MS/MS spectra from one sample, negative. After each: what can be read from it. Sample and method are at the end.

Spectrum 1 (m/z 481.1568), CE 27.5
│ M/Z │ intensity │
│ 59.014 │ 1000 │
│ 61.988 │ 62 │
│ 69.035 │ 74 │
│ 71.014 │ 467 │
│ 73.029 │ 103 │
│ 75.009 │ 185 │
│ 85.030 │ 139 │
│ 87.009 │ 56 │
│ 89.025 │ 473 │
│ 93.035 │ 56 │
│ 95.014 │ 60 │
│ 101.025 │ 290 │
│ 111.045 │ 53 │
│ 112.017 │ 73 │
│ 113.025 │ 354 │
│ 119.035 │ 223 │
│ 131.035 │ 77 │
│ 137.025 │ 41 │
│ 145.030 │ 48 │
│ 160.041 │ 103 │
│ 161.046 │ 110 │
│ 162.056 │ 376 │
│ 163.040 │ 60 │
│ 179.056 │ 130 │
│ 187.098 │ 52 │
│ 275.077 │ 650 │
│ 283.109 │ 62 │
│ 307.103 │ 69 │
Ion formula probably C19H29O14-.
Chance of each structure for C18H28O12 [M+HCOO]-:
  0.11 COC1OC(OC2OC(CO)C(O)C(O)C2O)C2C(=C1OC(C)=O)CC(O)C2(C)O
  0.89 other
Peak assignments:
  m/z 307.103 C12H19O9-
  m/z 275.077 C11H15O8-
  m/z 187.098 C9H15O4-
  m/z 179.056 C6H11O6-
  m/z 163.040 C9H7O3-
  m/z 161.046 C6H9O5-
  m/z 145.030 C9H5O2-
  m/z 137.025 C7H5O3-
  m/z 131.035 C5H7O4-
  m/z 119.035 C4H7O4-
  m/z 113.025 C5H5O3-
  m/z 111.045 C6H7O2-
  m/z 101.025 C4H5O3-
  m/z 95.014 C5H3O2-
  m/z 93.035 C6H5O-
  m/z 89.025 C3H5O3-
  m/z 87.009 C3H3O3-
  m/z 85.030 C4H5O2-
  m/z 75.009 C2H3O3-
  m/z 73.029 C3H5O2-
  m/z 71.014 C3H3O2-
  m/z 69.035 C4H5O-
  m/z 59.014 C2H3O2-

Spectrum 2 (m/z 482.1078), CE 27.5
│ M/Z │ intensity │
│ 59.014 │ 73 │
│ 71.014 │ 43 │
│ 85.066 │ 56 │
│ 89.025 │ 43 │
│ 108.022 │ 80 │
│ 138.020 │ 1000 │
Ranked ion formulas (unconfirmed): C16H24N3O12S- (100% of fragment height); C24H20NO10- (97% of fragment height). Fragments with one fitting formula: 85.066 C5H9O-, 59.014 C2H3O2-.

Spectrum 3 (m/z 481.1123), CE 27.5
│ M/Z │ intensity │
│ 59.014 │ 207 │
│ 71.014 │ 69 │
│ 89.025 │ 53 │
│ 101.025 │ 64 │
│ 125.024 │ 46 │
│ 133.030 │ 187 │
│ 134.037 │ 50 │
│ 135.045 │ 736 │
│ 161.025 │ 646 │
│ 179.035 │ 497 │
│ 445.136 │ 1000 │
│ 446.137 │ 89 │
Tentatively O=C(C=Cc1ccc(O)c(O)c1)OCC1OC(OCC(O)C(O)CO)C(O)C(O)C1O or a related isomer (C19H26O12, [M+Cl]-).
Chance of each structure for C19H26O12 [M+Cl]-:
  0.21 O=C(C=Cc1ccc(O)c(O)c1)OCC1OC(OCC(O)C(O)CO)C(O)C(O)C1O
  0.79 other
Peak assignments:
  m/z 445.136 C19H25O12- (HCl lost)
  m/z 179.035 C9H7O4-
  m/z 161.025 C9H5O3-
  m/z 135.045 C8H7O2-
  m/z 133.030 C8H5O2-
  m/z 125.024 C6H5O3-
  m/z 101.025 C4H5O3-
  m/z 89.025 C3H5O3-
  m/z 71.014 C3H3O2-
  m/z 59.014 C2H3O2-

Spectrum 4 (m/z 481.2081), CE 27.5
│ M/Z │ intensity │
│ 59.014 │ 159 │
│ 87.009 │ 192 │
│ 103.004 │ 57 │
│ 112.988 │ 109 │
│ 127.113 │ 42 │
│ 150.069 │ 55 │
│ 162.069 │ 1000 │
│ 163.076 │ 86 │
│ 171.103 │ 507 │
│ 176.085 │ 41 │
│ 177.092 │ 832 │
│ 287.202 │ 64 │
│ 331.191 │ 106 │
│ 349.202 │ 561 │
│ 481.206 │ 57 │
Ion formula probably C24H33O10-.
Peak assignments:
  m/z 481.206 C24H33O10- precursor
  m/z 349.202 C20H29O5-
  m/z 331.191 C20H27O4-
  m/z 287.202 C19H27O2-
  m/z 177.092 C11H13O2-
  m/z 171.103 C9H15O3-
  m/z 163.076 C10H11O2-
  m/z 162.069 C10H10O2-•
  m/z 127.113 C8H15O-
  m/z 112.988 C4HO4-
  m/z 103.004 C3H3O4-
  m/z 87.009 C3H3O3-
  m/z 59.014 C2H3O2-

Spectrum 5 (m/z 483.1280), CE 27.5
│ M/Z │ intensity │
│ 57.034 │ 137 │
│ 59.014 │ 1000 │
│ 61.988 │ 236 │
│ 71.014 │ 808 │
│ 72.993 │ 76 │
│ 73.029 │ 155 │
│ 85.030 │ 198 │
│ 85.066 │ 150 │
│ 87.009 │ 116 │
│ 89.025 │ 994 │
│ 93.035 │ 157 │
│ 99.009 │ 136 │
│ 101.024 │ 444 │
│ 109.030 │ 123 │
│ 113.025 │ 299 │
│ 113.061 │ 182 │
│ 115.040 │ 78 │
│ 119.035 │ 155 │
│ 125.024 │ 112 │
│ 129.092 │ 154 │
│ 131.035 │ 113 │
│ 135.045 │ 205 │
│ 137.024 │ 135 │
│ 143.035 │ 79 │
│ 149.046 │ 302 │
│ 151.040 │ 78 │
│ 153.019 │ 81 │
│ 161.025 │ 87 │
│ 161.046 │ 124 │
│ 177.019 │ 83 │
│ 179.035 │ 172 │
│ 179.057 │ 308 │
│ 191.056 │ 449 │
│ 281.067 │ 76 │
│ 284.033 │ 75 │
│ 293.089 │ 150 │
Ion formula probably C19H28ClO12-.
Peak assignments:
  m/z 293.089 C11H17O9-
  m/z 191.056 C7H11O6-
  m/z 179.057 C6H11O6-
  m/z 179.035 C9H7O4-
  m/z 177.019 C9H5O4-
  m/z 161.046 C6H9O5-
  m/z 161.025 C9H5O3-
  m/z 153.019 C7H5O4-
  m/z 151.040 C8H7O3-
  m/z 149.046 C5H9O5-
  m/z 143.035 C6H7O4-
  m/z 137.024 C7H5O3-
  m/z 135.045 C8H7O2-
  m/z 131.035 C5H7O4-
  m/z 129.092 C7H13O2-
  m/z 125.024 C6H5O3-
  m/z 119.035 C4H7O4-
  m/z 115.040 C5H7O3-
  m/z 113.061 C6H9O2-
  m/z 113.025 C5H5O3-
  m/z 109.030 C6H5O2-
  m/z 101.024 C4H5O3-
  m/z 99.009 C4H3O3-
  m/z 93.035 C6H5O-
  m/z 89.025 C3H5O3-
  m/z 87.009 C3H3O3-
  m/z 85.066 C5H9O-
  m/z 85.030 C4H5O2-
  m/z 73.029 C3H5O2-
  m/z 72.993 C2HO3-
  m/z 71.014 C3H3O2-
  m/z 59.014 C2H3O2-
  m/z 57.034 C3H5O-

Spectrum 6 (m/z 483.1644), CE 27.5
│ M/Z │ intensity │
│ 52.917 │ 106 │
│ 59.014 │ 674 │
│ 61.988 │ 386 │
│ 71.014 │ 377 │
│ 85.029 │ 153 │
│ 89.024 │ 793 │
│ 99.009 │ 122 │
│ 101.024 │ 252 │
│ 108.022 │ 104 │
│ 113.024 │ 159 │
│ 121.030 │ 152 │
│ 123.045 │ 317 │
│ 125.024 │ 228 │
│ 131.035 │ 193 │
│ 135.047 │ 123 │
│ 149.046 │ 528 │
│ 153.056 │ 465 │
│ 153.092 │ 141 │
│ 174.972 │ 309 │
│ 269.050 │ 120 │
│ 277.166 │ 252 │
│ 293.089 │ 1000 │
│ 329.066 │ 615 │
Fragments with one fitting formula: 153.056 C8H9O3-, 125.024 C6H5O3-, 113.024 C5H5O3-, 101.024 C4H5O3-, 99.009 C4H3O3-, 89.024 C3H5O3-, 85.029 C4H5O2-, 71.014 C3H3O2-, 59.014 C2H3O2-.

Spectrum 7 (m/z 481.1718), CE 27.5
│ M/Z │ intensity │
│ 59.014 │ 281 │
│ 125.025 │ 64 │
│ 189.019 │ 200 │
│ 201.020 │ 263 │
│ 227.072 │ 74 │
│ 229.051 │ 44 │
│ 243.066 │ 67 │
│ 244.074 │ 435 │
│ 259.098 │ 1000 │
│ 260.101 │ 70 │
Likely formula C21H26O9 ([M+CH3COO]-, ion C23H29O11-). Class: Coumarins and derivatives.
Peak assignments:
  m/z 259.098 C15H15O4-
  m/z 244.074 C14H12O4-•
  m/z 243.066 C14H11O4-
  m/z 229.051 C13H9O4-
  m/z 227.072 C14H11O3-
  m/z 125.025 C6H5O3-
  m/z 59.014 C2H3O2-

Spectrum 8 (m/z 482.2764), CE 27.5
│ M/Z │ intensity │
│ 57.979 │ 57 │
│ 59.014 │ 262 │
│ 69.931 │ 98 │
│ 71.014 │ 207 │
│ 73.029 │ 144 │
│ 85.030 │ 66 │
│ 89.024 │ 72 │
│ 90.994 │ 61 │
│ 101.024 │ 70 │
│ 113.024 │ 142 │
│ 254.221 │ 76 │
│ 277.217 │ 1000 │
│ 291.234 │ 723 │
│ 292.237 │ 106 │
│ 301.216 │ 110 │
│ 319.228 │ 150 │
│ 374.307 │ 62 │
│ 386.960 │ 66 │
Fragments with one fitting formula: 113.024 C5H5O3-, 101.024 C4H5O3-, 89.024 C3H5O3-, 85.030 C4H5O2-, 73.029 C3H5O2-, 71.014 C3H3O2-, 59.014 C2H3O2-.

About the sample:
Organism listed for the study: Clematis chinensis
Instrument: Q Exactive
Dataset: Reference metabolome of Clematis chinensis, several tissues, redundant spectra removed
